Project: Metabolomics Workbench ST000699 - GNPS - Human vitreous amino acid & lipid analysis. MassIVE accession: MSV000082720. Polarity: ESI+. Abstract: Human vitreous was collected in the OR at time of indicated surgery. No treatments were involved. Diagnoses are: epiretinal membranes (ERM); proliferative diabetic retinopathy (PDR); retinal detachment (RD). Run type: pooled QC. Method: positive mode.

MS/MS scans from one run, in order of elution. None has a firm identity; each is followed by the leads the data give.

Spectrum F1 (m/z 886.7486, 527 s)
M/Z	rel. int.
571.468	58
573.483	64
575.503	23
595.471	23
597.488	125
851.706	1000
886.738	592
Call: The ion is C55H100NO7+.

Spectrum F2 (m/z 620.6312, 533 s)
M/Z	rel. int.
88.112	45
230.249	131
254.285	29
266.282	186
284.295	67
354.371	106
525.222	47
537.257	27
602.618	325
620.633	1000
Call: The ion is C41H82NO2+. A better scan would help confirm this.

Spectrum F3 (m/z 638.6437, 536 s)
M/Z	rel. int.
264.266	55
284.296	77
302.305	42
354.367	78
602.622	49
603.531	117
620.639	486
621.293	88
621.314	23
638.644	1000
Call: The ion is C41H84NO3+. A better scan would help confirm this.

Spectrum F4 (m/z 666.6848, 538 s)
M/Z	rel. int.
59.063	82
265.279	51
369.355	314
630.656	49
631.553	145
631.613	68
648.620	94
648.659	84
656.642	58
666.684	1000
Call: Likely inorganic or metal-containing ion. A better scan would help confirm this.

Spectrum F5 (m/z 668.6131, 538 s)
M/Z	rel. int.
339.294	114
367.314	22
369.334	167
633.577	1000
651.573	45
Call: Best ion formula, uncertain: C41H82NO5+. A better scan would help confirm this.

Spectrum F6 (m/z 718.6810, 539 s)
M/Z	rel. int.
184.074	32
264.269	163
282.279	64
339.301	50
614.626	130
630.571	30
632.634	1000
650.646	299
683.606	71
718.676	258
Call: Candidate ion formulas, none certain: C45H88N3O3+ 0.12. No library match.

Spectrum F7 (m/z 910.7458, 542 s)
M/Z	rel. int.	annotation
277.217	98	C18H29O2+
549.487	339	C35H65O4+
573.484	115	C37H65O4+
575.502	282	C37H67O4+
595.468	112
599.503	229	C39H67O4+
601.520	125	C39H69O4+
613.483	548	C39H65O5+
875.712	758	C57H95O6+ loss of H2O + NH3
893.723	1000	C57H97O7+ loss of NH3
Call: Ion C57H100NO7+, likely [M+NH4]+ of C57H96O7; structure open. Class: Glycerolipids.

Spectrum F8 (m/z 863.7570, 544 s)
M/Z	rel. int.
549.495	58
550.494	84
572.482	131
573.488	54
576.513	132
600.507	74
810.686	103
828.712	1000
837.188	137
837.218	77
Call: Best ion formula, uncertain: C53H100NO7+. The selected precursor is its M+1 isotope peak.

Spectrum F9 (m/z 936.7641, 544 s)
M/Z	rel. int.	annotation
309.219	27	C22H29O+
575.504	313	C37H67O4+
599.503	66	C39H67O4+
601.520	73	C39H69O4+
615.499	28	C39H67O5+
619.464	29
621.488	49	C41H65O4+
623.498	26
901.727	497	C59H97O6+ loss of H2O + NH3
936.753	1000
Call: Best ion formula, uncertain: C59H102NO7+.

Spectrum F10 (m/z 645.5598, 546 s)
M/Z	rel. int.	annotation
135.118	28
147.116	47	C11H15+
161.133	46	C12H17+
175.149	42	C13H19+
243.212	28
277.214	62
367.333	122
369.351	1000	C27H45+
610.573	37
645.556	519	precursor
Call: A weak lead: CE 18:4, C45H72O2, [M+H]+.

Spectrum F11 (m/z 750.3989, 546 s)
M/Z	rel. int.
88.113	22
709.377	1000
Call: Candidate ion formulas, none certain: C46H56NO8+ 0.10. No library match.

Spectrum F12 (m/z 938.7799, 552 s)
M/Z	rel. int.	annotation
285.222	35
575.504	112
577.517	49
601.517	532
603.536	91
621.486	98	C39H66NaO4+
623.506	74
647.499	73
903.740	1000
938.774	912	precursor
Call: Best ion formula, uncertain: C57H105NNaO7+. This ion alone may not settle the call.

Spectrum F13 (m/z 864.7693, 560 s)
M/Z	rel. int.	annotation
551.503	214	C35H67O4+
564.467	56	C34H62NO5+
565.475	106
573.483	290
577.511	80	C36H67NO4+•
591.500	113	C37H67O5+
811.713	86	C53H95O5+ loss of 2 H2O + NH3
829.725	751	C53H97O6+ loss of H2O + NH3
847.728	73
864.759	1000	precursor
Call: Ion C53H102NO7+, likely [M+NH4]+ of C53H98O7; structure open. Class: Glycerolipids.

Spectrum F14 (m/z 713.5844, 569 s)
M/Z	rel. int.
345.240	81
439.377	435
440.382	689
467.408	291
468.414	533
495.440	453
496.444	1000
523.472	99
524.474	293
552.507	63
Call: The ion is C47H78NaO3+. This ion alone may not settle the call. Much of the strong signal is not assigned to this ion.

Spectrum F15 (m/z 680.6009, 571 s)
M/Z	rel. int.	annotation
147.117	25
161.133	26
243.210	20
277.216	113	C18H29O2+
295.227	284	C18H31O3+
369.352	1000	C27H45+
551.331	31
607.388	40
663.453	89
663.570	497	C45H75O3+ loss of NH3
Call: Tentatively CCCc1oc(CCCCCCCCC(=O)OC2CCC3(C)C(=CCC4C3CCC3(C)C(C(C)CCCC(C)C)CCC43)C2)c(C)c1C or a related isomer (C45H74O3, [M+NH4]+). Class: Steroids and steroid derivatives.
Chance of each structure for C45H74O3 [M+NH4]+: CCCCCc1oc(CCCCCCC(=O)OC2CCC3(C)C(=CCC4C3CCC3(C)C(C(C)CCCC(C)C)CCC43)C2)c(C)c1C (0.14) | CCCc1oc(CCCCCCCCC(=O)OC2CCC3(C)C(=CCC4C3CCC3(C)C(C(C)CCCC(C)C)CCC43)C2)c(C)c1C (0.10) | not listed (0.76)

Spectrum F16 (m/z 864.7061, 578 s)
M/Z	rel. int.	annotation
519.440	37	C33H59O4+
543.437	45
545.448	29	C34H59NO4+•
565.482	128	C35H65O5+
577.517	137	C37H69O4+
591.499	139	C37H67O5+
597.482	31
599.504	30	C39H67O4+
847.725	54
864.719	1000	precursor
Call: The ion is C55H94NO6+. Class: Glycerolipids. A better scan would help confirm this.

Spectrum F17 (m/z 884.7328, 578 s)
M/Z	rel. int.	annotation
573.487	238	C37H65O4+
575.502	458	C37H67O4+
577.513	36
599.497	67
601.514	47
611.466	25	C39H63O5+
625.514	48
849.711	38
867.697	169
884.731	1000	precursor
Call: Best ion formula, uncertain: C55H98NO7+.

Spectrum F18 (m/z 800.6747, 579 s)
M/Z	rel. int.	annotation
161.132	38	C12H17+
499.375	17
501.391	153	C32H53O4+
527.407	240	C34H55O4+
577.518	767	C37H69O4+
800.675	1000	precursor
Call: Best ion formula, uncertain: C50H90NO6+.

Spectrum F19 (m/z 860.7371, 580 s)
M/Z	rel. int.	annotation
88.114	49
547.469	51
547.485	16
549.487	379	C35H65O4+
573.487	101	C37H65O4+
575.501	172	C37H67O4+
601.519	220	C39H69O4+
603.535	45	C39H71O4+
843.706	108	C53H95O7+ loss of NH3
860.738	1000	precursor
Call: Best ion formula, uncertain: C53H98NO7+.

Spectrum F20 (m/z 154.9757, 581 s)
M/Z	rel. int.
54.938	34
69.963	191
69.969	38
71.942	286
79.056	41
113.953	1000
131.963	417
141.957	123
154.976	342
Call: Likely inorganic or metal-containing ion.

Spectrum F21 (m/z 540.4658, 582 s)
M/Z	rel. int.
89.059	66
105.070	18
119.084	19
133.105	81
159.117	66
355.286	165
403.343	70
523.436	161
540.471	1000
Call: Small ions: 159.117 C12H15+, 105.070 C8H9+, 89.059 C4H9O2+. No formula scored well. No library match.

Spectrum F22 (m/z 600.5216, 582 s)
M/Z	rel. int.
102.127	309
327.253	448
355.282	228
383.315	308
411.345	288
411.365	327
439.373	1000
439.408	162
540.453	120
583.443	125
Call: Best ion formula, uncertain: C35H70NO6+. The call may need more than this one scan.

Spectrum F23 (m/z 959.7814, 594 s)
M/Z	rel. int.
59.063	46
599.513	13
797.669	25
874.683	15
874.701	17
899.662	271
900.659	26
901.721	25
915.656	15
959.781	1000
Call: The ion is C61H103N2O6+. This ion alone may not settle the call.

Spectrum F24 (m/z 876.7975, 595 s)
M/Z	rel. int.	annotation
102.129	463
565.498	44
575.498	63
603.524	45
603.553	39	C36H75O6+
859.740	104
859.804	54	C55H105NO5+•
873.680	254
873.730	47
876.795	1000	precursor
Call: Best ion formula, uncertain: C55H106NO6+. Class: Glycerolipids.

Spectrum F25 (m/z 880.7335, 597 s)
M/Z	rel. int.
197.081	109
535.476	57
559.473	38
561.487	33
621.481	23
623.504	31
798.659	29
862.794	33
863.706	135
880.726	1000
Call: Neutral losses: NH3 to 863.706. No formula scored well. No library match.

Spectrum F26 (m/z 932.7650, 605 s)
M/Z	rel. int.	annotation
587.505	133	C38H67O4+
611.500	115
645.480	38
850.694	47	C54H92NO6+ loss of C6H10
850.721	40	C59H94O3+•
914.817	51
915.741	85	C60H99O6+ loss of NH3
925.716	73
925.753	56
932.768	1000	precursor
Call: Best ion formula, uncertain: C60H102NO6+.

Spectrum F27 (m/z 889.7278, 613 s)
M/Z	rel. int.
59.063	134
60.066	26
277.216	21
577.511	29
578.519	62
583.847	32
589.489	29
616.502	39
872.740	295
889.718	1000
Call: The ion is C56H98NaO6+. This ion alone may not settle the call.

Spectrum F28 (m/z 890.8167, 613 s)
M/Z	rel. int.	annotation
88.113	573
575.503	151	C37H67O4+
577.519	665	C37H69O4+
579.531	1000
589.484	42
591.492	34
603.533	147	C39H71O4+
605.547	47	C39H73O4+
617.513	59
873.752	303
Call: The ion is C56H108NO6+. Class: Glycerolipids. A better scan would help confirm this.

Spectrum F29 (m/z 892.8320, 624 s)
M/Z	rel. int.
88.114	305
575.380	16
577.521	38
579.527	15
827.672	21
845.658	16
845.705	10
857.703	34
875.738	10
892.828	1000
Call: Best ion formula, uncertain: C56H110NO6+. A better scan would help confirm this.

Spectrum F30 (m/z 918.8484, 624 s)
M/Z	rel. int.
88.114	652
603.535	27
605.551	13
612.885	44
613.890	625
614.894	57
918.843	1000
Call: Best ion formula, uncertain: C58H112NO6+.

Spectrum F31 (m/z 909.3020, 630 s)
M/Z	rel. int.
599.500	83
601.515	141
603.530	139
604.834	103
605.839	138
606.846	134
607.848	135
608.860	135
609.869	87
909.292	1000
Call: No formula scored well. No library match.

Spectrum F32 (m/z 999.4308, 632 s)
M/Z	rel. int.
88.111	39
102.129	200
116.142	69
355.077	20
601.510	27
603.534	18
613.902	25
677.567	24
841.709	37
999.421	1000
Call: Small ions: 102.129 C6H16N+, 88.111 C5H14N+. No formula scored well. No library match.

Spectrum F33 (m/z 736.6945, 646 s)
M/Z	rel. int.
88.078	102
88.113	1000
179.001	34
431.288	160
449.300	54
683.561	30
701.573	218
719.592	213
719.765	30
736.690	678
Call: Small ions: 88.113 C5H14N+. Candidate ion formulas, none certain: C50H90NO2+ 0.08. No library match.

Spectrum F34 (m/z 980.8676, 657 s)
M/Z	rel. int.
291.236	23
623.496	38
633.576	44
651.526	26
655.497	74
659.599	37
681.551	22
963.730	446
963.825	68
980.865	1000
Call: Best ion formula, uncertain: C63H114NO6+.
